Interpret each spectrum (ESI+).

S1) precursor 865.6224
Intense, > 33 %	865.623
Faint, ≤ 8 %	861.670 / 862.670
Tentative composition C44H90NaO14+. This ion alone may not settle the call. It comes off at 8.2 min.

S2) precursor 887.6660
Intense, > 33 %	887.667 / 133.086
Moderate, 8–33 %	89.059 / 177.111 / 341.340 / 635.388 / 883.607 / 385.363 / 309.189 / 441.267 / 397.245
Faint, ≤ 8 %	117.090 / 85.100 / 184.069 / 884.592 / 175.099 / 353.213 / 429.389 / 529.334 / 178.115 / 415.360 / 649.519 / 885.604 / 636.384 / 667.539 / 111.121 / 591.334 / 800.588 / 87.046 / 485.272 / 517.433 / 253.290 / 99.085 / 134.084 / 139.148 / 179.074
Tentative composition C46H95O15+. This ion alone may not settle the call. It comes off at 8.2 min.
Peaks: 887.667 = precursor; 485.272 = C25H41O9+; 441.267 = C20H41O10+; 397.245 = C18H37O9+; 341.340 = C22H45O2+; 309.189 = C14H29O7+; 177.111 = C8H17O4+; 139.148 = C10H19+; 133.086 = C6H13O3+; 117.090 = C6H13O2+; 89.059 = C4H9O2+; 85.100 = C6H13+

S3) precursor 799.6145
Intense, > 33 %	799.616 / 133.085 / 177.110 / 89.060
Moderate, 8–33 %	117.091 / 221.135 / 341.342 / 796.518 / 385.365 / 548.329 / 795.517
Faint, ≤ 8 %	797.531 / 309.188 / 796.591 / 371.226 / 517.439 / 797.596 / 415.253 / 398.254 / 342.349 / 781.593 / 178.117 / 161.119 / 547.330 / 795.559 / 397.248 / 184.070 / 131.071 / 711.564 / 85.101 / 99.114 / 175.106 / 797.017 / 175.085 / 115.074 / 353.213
Tentative composition C42H87O13+. It comes off at 8.2 min.

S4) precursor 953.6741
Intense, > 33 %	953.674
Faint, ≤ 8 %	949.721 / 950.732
Ion formula C48H98NaO16+; adduct and structure open. This ion alone may not settle the call. It comes off at 8.1 min.

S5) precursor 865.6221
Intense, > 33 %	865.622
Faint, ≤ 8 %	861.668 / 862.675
Tentative composition C44H90NaO14+. This ion alone may not settle the call. It comes off at 8.2 min.

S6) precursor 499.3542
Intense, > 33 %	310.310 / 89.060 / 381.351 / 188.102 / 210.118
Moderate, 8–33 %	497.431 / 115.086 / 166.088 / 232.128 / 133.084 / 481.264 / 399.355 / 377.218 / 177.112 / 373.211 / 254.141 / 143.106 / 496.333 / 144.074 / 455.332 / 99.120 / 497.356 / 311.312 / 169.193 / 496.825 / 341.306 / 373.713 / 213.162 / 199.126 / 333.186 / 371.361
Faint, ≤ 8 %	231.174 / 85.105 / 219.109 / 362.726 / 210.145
Low-mass fragments fit 115.086 C5H11N2O+, 89.060 C4H9O2+. Possible markers: 89.060 (polyethylene glycol unit). It comes off at 8.1 min.

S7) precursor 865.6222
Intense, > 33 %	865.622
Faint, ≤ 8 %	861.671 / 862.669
Tentative composition C44H90NaO14+. This ion alone may not settle the call. It comes off at 8.2 min.

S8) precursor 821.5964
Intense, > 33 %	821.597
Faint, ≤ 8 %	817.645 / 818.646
Tentative composition C42H86NaO13+. This ion alone may not settle the call. It comes off at 8.2 min.

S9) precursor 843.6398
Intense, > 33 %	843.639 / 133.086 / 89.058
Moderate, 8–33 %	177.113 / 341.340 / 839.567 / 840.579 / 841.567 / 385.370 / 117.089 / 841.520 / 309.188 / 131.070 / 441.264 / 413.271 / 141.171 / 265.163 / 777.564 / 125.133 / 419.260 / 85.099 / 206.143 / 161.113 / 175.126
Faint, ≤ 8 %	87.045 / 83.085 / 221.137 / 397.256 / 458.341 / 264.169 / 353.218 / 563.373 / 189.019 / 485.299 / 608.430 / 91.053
Tentative composition C44H91O14+. It comes off at 8.2 min.

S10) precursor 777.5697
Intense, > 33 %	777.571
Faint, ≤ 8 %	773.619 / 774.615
Ion formula C40H82NaO12+; adduct and structure open. This ion alone may not settle the call. It comes off at 8.2 min.

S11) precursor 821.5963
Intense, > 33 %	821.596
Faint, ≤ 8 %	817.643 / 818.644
Tentative composition C42H86NaO13+. This ion alone may not settle the call. It comes off at 8.2 min.

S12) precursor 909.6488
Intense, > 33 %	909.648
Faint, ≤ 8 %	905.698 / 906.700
Tentative composition C46H94NaO15+. This ion alone may not settle the call. It comes off at 8.2 min.

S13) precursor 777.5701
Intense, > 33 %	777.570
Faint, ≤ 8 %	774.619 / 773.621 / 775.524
Ion formula C40H82NaO12+; adduct and structure open. This ion alone may not settle the call. It comes off at 8.2 min.

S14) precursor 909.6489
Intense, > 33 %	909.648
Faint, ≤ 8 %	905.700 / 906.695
Tentative composition C46H94NaO15+. This ion alone may not settle the call. It comes off at 8.2 min.

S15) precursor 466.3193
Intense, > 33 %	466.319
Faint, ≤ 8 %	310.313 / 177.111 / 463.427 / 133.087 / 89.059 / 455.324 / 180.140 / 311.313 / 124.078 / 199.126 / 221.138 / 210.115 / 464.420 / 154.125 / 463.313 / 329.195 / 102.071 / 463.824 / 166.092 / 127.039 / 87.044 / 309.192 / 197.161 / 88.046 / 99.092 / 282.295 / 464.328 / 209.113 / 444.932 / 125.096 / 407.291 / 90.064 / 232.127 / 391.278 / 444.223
Low-mass fragments fit 127.039 C6H7O3+, 125.096 C8H13O+, 99.092 C5H11N2+, 89.059 C4H9O2+, 87.044 C4H7O2+. Possible markers: 89.059 (polyethylene glycol unit). It comes off at 8.2 min.

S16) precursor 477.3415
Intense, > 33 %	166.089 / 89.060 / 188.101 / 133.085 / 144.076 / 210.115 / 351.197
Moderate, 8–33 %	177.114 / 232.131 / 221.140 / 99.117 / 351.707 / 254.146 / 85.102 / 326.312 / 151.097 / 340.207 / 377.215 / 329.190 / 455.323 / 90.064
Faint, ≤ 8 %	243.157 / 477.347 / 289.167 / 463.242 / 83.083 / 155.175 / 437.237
Low-mass fragments fit 144.076 C5H10N3O2+, 99.117 C7H15+, 89.060 C4H9O2+, 85.102 C6H13+. Possible markers: 89.060 (polyethylene glycol unit). It comes off at 8.1 min.
